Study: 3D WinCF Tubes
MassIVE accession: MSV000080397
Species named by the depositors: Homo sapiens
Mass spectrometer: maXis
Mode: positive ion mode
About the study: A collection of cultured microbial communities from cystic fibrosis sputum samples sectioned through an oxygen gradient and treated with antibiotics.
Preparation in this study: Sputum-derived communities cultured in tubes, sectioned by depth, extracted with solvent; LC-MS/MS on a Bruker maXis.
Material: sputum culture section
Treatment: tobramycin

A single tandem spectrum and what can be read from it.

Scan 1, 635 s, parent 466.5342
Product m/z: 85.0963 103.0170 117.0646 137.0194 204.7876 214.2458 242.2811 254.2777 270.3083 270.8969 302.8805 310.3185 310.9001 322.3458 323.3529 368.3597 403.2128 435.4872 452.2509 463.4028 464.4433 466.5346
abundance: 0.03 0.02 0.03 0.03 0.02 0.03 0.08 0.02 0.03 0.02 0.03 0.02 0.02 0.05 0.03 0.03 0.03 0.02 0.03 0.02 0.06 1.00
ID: Ion formula probably C32H68N+.
